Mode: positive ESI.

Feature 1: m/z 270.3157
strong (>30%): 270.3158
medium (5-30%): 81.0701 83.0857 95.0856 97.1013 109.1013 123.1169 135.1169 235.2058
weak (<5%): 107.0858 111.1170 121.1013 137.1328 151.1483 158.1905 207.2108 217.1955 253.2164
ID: Ion formula probably C18H40N+. Elutes at 574 s.

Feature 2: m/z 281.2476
strong (>30%): 81.0702 [C6H9+] 95.0857 [C7H11+] 249.1760
medium (5-30%): 83.0858 [C6H11+] 97.1014 [C7H13+] 107.0858 [C8H11+] 109.1013 [C8H13+] 119.0857 [C9H11+] 121.1013 [C9H13+] 123.1171 [C9H15+] 133.1015 [C10H13+] 145.1015 [C11H13+] 147.1178 [C11H15+] 165.0913 203.1693 221.1539 249.1491 263.1433
ID: The ion is C18H33O2+. Estimated probability 0.99. Elutes at 615 s.

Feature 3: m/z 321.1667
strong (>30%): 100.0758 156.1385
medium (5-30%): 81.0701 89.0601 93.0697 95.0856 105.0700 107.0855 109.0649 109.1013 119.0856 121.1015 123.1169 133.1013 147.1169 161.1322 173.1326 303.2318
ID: Small ions: 161.1322 C12H17+, 156.1385 C9H18NO+, 147.1169 C11H15+, 133.1013 C10H13+, 123.1169 C9H15+, 121.1015 C9H13+, 119.0856 C9H11+, 109.1013 C8H13+, 109.0649 C7H9O+, 107.0855 C8H11+, 105.0700 C8H9+, 100.0758 C5H10NO+, 95.0856 C7H11+, 93.0697 C7H9+, 89.0601 C4H9O2+, 81.0701 C6H9+. Elutes at 632 s.

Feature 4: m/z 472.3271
strong (>30%): 87.0442 [C4H7O2+] 89.0599 103.0391 [C4H7O3+] 119.0857 [C9H11+] 121.0649 [C8H9O+] 135.0805 [C9H11O+] 197.1173 [C11H17O3+] 311.2947 [C20H39O2+] 329.1594 [C16H25O7+]
medium (5-30%): 81.0702 [C6H9+] 93.0700 [C7H9+] 95.0856 [C7H11+] 109.0650 [C7H9O+] 121.1012 [C9H13+] 149.0963 [C10H13O+] 165.0915 [C10H13O2+] 177.0917 [C11H13O2+] 371.1619
ID: Tentatively CCCCCCCCCc1ccc(OCCOCCOCCOCCOCC(=O)O)cc1 or a related isomer (C25H42O7, [M+NH4]+). Estimated probability 0.52. Elutes at 635 s.
Ranked candidates for C25H42O7 [M+NH4]+: 0.21 CCCCCCCCCc1ccc(OCCOCCOCCOCCOCC(=O)O)cc1 | 0.09 CCC(C)CCC(CC)c1ccc(OCCOCCOCCOCCOCC(=O)O)cc1 | 0.05 CCCCCCC(C)(C)c1ccc(OCCOCCOCCOCCOCC(=O)O)cc1 (in silico) | 0.65 other

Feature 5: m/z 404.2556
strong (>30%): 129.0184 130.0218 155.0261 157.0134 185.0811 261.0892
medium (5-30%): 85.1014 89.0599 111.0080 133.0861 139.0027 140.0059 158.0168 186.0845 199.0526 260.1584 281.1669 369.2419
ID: Small ions: 157.0134 C6H5O5+, 133.0861 C6H13O3+, 129.0184 C5H5O4+, 111.0080 C5H3O3+, 89.0599 C4H9O2+, 85.1014 C6H13+. Commonly read as 89.0599 (polyethylene glycol unit), though other structures fit. Elutes at 644 s.

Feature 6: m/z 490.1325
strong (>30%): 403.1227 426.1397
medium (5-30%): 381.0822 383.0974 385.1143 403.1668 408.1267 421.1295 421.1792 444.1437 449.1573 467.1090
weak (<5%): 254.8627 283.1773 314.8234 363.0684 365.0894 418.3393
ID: Formula candidates: C21H25NNaO11+ 0.65. The first would be C21H25NO11 as [M+Na]+. Assuming C21H25NNaO11+: main product ions: 426.1397 C19H24NO10+, 408.1267 C17H23NNaO9+, 385.1143 C17H21O10+, 383.0974 C17H19O10+, 381.0822 C17H17O10+, 363.0684 C15H16NaO9+. Elutes at 784 s.

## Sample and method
Source given for the study: Ocean Environmental Samples
Instrument: Q Exactive
Method: Q Exactive
Data set: 220420 CCEP2107Colimitation EnvMetabOrbi
Repository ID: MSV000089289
